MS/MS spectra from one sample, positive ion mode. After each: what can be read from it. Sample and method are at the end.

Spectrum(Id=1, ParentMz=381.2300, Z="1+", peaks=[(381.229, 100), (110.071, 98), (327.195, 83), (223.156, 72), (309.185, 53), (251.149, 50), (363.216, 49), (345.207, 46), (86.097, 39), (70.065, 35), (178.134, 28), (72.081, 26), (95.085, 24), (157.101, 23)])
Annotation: By mass alone: 157.101 C12H13+, 95.085 C7H11+, 86.097 C5H12N+, 72.081 C4H10N+, 70.065 C4H8N+. Tentative formulas, best first: C22H29N4O2+ 0.14. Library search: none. Observed at 1.6 min.

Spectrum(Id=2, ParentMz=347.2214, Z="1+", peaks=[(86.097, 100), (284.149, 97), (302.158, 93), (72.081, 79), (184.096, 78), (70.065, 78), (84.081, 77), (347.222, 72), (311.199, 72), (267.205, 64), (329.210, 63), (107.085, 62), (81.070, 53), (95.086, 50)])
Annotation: Mass differences fit H2O to 329.210. By mass alone: 107.085 C8H11+, 95.086 C7H11+, 86.097 C5H12N+, 84.081 C5H10N+, 81.070 C6H9+, 72.081 C4H10N+, 70.065 C4H8N+. No confident formula. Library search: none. Observed at 1.9 min.

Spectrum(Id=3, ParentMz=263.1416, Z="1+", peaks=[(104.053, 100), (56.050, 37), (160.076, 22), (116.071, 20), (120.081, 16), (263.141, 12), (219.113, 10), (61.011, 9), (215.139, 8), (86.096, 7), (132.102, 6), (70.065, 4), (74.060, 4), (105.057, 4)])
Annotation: Ion C11H23N2O3S+, likely [M+H]+ of C11H22N2O3S; structure open. Class: Carboxylic acids and derivatives. Observed at 1.6 min.
Annotated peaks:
m/z 263.141 precursor
m/z 215.139 C10H19N2O3+ loss of CH4S
m/z 132.102 C6H14NO2+
m/z 120.081 C8H10N+
m/z 116.071 C5H10NO2+
m/z 104.053 C4H10NS+
m/z 86.096 C5H12N+
m/z 70.065 C4H8N+
m/z 61.011 C2H5S+
m/z 56.050 C3H6N+
Candidates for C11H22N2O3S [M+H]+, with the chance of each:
methionylisoleucine, CCC(C)C(NC(=O)C(N)CCSC)C(=O)O 0.30
Met-Leu, CSCCC(N)C(=O)NC(CC(C)C)C(=O)O 0.17
something else 0.53

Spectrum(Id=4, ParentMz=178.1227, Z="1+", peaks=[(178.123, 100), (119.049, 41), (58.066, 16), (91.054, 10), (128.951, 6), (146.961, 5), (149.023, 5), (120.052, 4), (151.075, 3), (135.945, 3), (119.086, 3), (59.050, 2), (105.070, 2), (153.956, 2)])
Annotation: Tentatively trimethyl(phenacyl)azanium, C[N+](C)(C)CC(=O)c1ccccc1 (C11H16NO, [M]+). Observed at 1.9 min.
Annotated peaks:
m/z 178.123 precursor
m/z 119.086 C9H11+ loss of C2H5NO
m/z 119.049 C8H7O+ loss of C3H9N
m/z 105.070 C8H9+ loss of C3H7NO
m/z 91.054 C7H7+ loss of C4H9NO
m/z 59.050 C3H7O+
m/z 58.066 C3H8N+
Candidates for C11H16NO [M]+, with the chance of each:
trimethyl(phenacyl)azanium, C[N+](C)(C)CC(=O)c1ccccc1 0.61
something else 0.39

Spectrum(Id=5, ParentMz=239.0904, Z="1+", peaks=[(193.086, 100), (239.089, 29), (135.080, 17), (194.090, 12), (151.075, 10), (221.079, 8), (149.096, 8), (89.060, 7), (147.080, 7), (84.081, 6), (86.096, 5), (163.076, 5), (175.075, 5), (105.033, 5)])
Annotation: Ion C12H15O5+, likely [M+H]+ of C12H14O5; structure open. This scan alone may not settle the call. Observed at 1.7 min.
Annotated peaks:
m/z 239.089 precursor
m/z 193.086 C11H13O3+ loss of CH2O2
m/z 175.075 C11H11O2+ loss of CH2O2 + H2O
m/z 163.076 C10H11O2+ loss of C2H4O3
m/z 151.075 C9H11O2+ loss of C3H4O3
m/z 149.096 C10H13O+ loss of C2H2O4
m/z 147.080 C10H11O+ loss of C2H4O4
m/z 135.080 C9H11O+
m/z 105.033 C7H5O+
m/z 89.060 C4H9O2+

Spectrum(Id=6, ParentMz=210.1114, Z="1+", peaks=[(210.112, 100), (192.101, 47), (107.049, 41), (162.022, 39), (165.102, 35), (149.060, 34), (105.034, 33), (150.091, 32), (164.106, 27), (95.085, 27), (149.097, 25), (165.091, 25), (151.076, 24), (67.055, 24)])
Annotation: Tentative composition C11H16NO3+. Observed at 1.7 min.
Annotated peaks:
m/z 210.112 precursor
m/z 165.091 C10H13O2+ loss of CH3NO
m/z 164.106 C10H14NO+ loss of CH2O2
m/z 151.076 C9H11O2+ loss of C2H5NO
m/z 150.091 C9H12NO+ loss of C2H4O2
m/z 149.097 C10H13O+ loss of CH3NO2
m/z 149.060 C9H9O2+ loss of C2H7NO
m/z 107.049 C7H7O+
m/z 105.034 C7H5O+
m/z 95.085 C7H11+
m/z 67.055 C5H7+

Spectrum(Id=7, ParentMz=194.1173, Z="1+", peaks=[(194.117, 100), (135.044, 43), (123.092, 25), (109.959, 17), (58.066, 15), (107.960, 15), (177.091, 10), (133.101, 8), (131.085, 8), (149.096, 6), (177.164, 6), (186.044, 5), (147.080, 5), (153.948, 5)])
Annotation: Ion C11H16NO2+, likely [M+H]+ of C11H15NO2; structure open. Observed at 2.2 min.
Annotated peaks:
m/z 194.117 precursor
m/z 177.091 C11H13O2+ loss of NH3
m/z 149.096 C10H13O+ loss of CH3NO
m/z 147.080 C10H11O+ loss of CH5NO
m/z 135.044 C8H7O2+ loss of C3H9N
m/z 131.085 C10H11+ loss of CH5NO2
m/z 58.066 C3H8N+
Candidates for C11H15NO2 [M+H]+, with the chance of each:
1,3-Benzodioxolylbutanamine, CCC(N)Cc1ccc2c(c1)OCO2 0.15
something else 0.85

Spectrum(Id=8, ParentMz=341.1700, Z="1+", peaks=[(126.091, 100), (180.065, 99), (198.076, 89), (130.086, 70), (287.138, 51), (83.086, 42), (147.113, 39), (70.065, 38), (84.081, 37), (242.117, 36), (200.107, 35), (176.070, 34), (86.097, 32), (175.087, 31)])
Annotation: Mass differences fit 3 H2O to 287.138. By mass alone: 147.113 C6H15N2O2+, 86.097 C5H12N+, 84.081 C5H10N+, 83.086 C6H11+, 70.065 C4H8N+. Tentative formulas, best first: C16H25N2O6+ 0.43. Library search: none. Observed at 2.2 min.

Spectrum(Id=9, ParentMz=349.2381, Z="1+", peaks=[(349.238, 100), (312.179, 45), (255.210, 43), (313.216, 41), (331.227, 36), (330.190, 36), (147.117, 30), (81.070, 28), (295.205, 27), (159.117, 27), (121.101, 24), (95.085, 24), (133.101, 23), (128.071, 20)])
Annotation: Mass differences fit H2O to 331.227, 3 H2O to 295.205. By mass alone: 159.117 C12H15+, 147.117 C11H15+, 95.085 C7H11+, 81.070 C6H9+. No confident formula. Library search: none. Observed at 2.4 min.

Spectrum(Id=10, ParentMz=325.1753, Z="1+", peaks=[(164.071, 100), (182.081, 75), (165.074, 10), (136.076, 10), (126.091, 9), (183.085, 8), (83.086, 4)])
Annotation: Tentative composition C16H25N2O5+. The call may need more than this one scan. Observed at 2.3 min.
Annotated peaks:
m/z 182.081 C9H12NO3+
m/z 164.071 C9H10NO2+
m/z 136.076 C8H10NO+
m/z 126.091 C7H12NO+
m/z 83.086 C6H11+

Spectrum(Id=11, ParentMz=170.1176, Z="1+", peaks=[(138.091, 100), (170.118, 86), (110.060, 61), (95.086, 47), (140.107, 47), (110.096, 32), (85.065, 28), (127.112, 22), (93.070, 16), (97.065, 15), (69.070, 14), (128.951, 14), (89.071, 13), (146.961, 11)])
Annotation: Ion C9H16NO2+, likely [M+H]+ of C9H15NO2; structure open. Observed at 2.1 min.
Annotated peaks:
m/z 170.118 precursor
m/z 140.107 C8H14NO+ loss of CH2O
m/z 138.091 C8H12NO+ loss of CH4O
m/z 127.112 C8H15O+ loss of HNCO
m/z 110.096 C7H12N+ loss of C2H4O2
m/z 110.060 C6H8NO+ loss of C3H8O
m/z 97.065 C6H9O+ loss of C3H7NO
m/z 95.086 C7H11+ loss of C2H5NO2
m/z 93.070 C7H9+ loss of C2H7NO2
m/z 85.065 C5H9O+ loss of C4H7NO
m/z 69.070 C5H9+

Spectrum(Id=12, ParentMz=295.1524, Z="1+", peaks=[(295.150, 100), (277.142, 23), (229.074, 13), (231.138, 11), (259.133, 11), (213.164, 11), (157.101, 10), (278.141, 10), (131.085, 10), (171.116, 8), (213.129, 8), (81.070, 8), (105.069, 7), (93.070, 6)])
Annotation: Mass differences fit H2O to 277.142. By mass alone: 171.116 C13H15+, 157.101 C12H13+, 131.085 C10H11+, 105.069 C8H9+, 93.070 C7H9+, 81.070 C6H9+. No confident formula. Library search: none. Observed at 2.4 min.

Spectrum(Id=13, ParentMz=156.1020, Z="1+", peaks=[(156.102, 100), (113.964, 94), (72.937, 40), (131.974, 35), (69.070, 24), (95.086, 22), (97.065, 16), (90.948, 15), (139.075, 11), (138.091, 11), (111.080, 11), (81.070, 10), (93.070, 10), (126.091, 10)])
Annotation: Ion formula C8H14NO2+; adduct and structure open. Observed at 1.9 min.

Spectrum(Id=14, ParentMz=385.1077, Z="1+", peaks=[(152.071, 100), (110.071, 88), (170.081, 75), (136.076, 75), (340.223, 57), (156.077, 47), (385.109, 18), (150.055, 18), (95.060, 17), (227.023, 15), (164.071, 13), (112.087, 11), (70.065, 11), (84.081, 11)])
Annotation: By mass alone: 112.087 C5H10N3+, 95.060 C5H7N2+, 84.081 C5H10N+, 70.065 C4H8N+. Tentative formulas, best first: C17H17N6O3S+ 0.13. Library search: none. Observed at 1.5 min.

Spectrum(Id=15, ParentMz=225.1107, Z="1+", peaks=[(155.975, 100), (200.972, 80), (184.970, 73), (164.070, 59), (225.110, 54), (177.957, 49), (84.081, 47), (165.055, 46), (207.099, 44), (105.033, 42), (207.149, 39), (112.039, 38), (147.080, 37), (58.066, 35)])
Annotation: Mass differences fit H2O to 207.099. By mass alone: 84.081 C5H10N+, 58.066 C3H8N+. No confident formula. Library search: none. Observed at 1.7 min.

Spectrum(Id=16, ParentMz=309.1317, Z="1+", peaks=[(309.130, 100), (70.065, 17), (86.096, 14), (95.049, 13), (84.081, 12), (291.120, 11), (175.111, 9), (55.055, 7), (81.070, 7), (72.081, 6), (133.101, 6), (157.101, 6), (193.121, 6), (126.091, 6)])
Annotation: By mass alone: 157.101 C12H13+, 86.096 C5H12N+, 84.081 C5H10N+, 81.070 C6H9+, 72.081 C4H10N+, 70.065 C4H8N+, 55.055 C4H7+. No confident formula. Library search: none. Observed at 2.2 min.

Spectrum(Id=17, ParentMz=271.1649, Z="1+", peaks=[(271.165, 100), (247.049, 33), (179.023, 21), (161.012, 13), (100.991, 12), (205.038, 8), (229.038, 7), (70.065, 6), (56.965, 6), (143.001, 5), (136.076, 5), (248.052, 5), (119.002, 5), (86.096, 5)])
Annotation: By mass alone: 86.096 C5H12N+, 70.065 C4H8N+. No confident formula. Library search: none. Observed at 1.7 min.

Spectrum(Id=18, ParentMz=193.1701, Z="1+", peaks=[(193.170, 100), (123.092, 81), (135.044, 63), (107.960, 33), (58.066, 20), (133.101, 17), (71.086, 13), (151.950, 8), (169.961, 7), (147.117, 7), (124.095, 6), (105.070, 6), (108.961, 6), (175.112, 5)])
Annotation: Tentative composition C12H21N2+. Observed at 2.1 min.
Annotated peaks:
m/z 193.170 precursor
m/z 147.117 C11H15+ loss of CH6N2
m/z 123.092 C7H11N2+ loss of C5H10
m/z 105.070 C8H9+ loss of C4H12N2
m/z 71.086 C5H11+
m/z 58.066 C3H8N+

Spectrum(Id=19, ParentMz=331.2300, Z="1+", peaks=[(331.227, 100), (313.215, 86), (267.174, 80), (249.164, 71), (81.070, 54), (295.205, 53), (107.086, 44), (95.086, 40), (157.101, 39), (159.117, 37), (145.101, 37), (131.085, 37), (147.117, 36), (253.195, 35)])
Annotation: By mass alone: 131.085 C10H11+, 107.086 C8H11+, 95.086 C7H11+, 81.070 C6H9+. No confident formula. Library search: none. Observed at 2.4 min.

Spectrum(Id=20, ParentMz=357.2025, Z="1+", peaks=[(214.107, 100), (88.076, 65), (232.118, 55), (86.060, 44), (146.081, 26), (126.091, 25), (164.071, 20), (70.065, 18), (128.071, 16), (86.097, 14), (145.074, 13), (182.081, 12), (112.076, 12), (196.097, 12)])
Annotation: By mass alone: 146.081 C6H12NO3+, 88.076 C4H10NO+, 86.097 C5H12N+, 86.060 C4H8NO+, 70.065 C4H8N+. Tentative formulas, best first: C17H29N2O6+ 0.27. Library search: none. Observed at 2.0 min.

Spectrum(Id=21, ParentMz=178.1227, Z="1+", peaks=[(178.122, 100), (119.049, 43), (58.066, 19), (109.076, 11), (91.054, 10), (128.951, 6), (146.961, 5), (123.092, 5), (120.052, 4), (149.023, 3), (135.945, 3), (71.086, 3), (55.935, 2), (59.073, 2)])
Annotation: Ion C11H16NO+, likely [M]+ of C11H16NO; structure open. Observed at 1.5 min.
Annotated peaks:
m/z 178.122 precursor
m/z 119.049 C8H7O+ loss of C3H9N
m/z 91.054 C7H7+ loss of C4H9NO
m/z 71.086 C5H11+
m/z 58.066 C3H8N+
Candidates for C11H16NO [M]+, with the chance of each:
(2-formylphenyl)methyl-trimethylazanium, C[N+](C)(C)Cc1ccccc1C=O 0.35
trimethyl(phenacyl)azanium, C[N+](C)(C)CC(=O)c1ccccc1 0.14
(3-formylphenyl)methyl-trimethylazanium, C[N+](C)(C)Cc1cccc(C=O)c1 0.12
(4-formylphenyl)methyl-trimethylazanium, C[N+](C)(C)Cc1ccc(C=O)cc1 0.10
something else 0.29

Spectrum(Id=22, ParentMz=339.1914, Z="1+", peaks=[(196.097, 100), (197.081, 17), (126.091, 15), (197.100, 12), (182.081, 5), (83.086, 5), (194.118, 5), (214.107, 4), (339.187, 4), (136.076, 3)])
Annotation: Tentative composition C17H27N2O5+. This scan alone may not settle the call. Observed at 2.3 min.
Annotated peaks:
m/z 197.081 C10H13O4+
m/z 196.097 C10H14NO3+
m/z 194.118 C11H16NO2+
m/z 182.081 C9H12NO3+
m/z 126.091 C7H12NO+
m/z 83.086 C6H11+

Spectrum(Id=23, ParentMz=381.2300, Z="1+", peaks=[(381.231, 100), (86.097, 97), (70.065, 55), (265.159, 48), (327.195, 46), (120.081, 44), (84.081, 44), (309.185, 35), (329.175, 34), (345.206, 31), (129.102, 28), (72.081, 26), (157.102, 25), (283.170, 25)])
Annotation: By mass alone: 157.102 C12H13+, 120.081 C8H10N+, 86.097 C5H12N+, 84.081 C5H10N+, 72.081 C4H10N+, 70.065 C4H8N+. Tentative formulas, best first: C20H34N2O3P+ 0.21; C21H34ClN2O2+ 0.15. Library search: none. Observed at 1.9 min.

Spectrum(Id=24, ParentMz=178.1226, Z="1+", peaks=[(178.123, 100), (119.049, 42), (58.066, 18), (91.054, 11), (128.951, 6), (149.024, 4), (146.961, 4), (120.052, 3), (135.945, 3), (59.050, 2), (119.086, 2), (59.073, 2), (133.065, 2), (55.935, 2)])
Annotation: Tentatively trimethyl(phenacyl)azanium, C[N+](C)(C)CC(=O)c1ccccc1 (C11H16NO, [M]+). Observed at 2.0 min.
Annotated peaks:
m/z 178.123 precursor
m/z 133.065 C9H9O+ loss of C2H7N
m/z 119.086 C9H11+ loss of C2H5NO
m/z 119.049 C8H7O+ loss of C3H9N
m/z 91.054 C7H7+ loss of C4H9NO
m/z 59.050 C3H7O+
m/z 58.066 C3H8N+
Candidates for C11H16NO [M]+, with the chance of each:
trimethyl(phenacyl)azanium, C[N+](C)(C)CC(=O)c1ccccc1 0.61
something else 0.39

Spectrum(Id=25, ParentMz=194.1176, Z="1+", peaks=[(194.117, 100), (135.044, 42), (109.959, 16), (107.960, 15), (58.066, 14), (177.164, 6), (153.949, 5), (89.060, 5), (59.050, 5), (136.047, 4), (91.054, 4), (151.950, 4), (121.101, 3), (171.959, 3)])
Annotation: Ion C11H16NO2+, likely [M+H]+ of C11H15NO2; structure open. Observed at 1.8 min.
Annotated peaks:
m/z 194.117 precursor
m/z 135.044 C8H7O2+ loss of C3H9N
m/z 91.054 C7H7+
m/z 59.050 C3H7O+
m/z 58.066 C3H8N+

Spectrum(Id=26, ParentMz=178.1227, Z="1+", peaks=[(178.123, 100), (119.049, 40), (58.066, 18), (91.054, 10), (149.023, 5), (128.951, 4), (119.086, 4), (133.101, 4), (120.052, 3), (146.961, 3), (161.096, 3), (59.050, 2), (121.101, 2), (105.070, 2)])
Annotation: Tentatively trimethyl(phenacyl)azanium, C[N+](C)(C)CC(=O)c1ccccc1 (C11H16NO, [M]+). Observed at 2.4 min.
Annotated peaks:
m/z 178.123 precursor
m/z 161.096 C11H13O+ loss of NH3
m/z 119.086 C9H11+ loss of C2H5NO
m/z 119.049 C8H7O+ loss of C3H9N
m/z 105.070 C8H9+ loss of C3H7NO
m/z 91.054 C7H7+ loss of C4H9NO
m/z 59.050 C3H7O+
m/z 58.066 C3H8N+
Candidates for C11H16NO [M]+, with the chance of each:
trimethyl(phenacyl)azanium, C[N+](C)(C)CC(=O)c1ccccc1 0.61
something else 0.39

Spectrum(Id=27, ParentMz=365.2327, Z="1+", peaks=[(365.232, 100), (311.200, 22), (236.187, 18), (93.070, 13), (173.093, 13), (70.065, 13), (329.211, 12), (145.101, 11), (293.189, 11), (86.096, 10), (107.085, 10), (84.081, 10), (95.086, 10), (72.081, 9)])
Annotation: Mass differences fit 2 H2O to 329.211, 3 H2O to 311.200. By mass alone: 145.101 C11H13+, 107.085 C8H11+, 95.086 C7H11+, 93.070 C7H9+, 86.096 C5H12N+, 84.081 C5H10N+, 72.081 C4H10N+, 70.065 C4H8N+. No confident formula. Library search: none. Observed at 1.6 min.

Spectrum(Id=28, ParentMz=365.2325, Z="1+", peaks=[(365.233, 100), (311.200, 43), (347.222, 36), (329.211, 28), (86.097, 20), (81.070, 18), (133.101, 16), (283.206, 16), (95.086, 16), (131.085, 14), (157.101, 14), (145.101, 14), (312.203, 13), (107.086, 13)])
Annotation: Mass differences fit H2O to 347.222, 2 H2O to 329.211, 3 H2O to 311.200. By mass alone: 157.101 C12H13+, 145.101 C11H13+, 131.085 C10H11+, 107.086 C8H11+, 95.086 C7H11+, 86.097 C5H12N+, 81.070 C6H9+. No confident formula. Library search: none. Observed at 1.9 min.

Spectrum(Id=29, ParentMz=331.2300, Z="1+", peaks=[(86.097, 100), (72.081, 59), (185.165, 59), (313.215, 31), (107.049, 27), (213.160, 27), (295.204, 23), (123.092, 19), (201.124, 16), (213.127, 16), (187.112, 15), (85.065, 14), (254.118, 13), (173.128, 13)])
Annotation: By mass alone: 123.092 C7H11N2+, 86.097 C5H12N+, 72.081 C4H10N+. No confident formula. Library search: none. Observed at 2.0 min.

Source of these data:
Species: Rattus norvegicus
Acquired on: Q Exactive
Material: feces
Data set: ONR RatStudy
MassIVE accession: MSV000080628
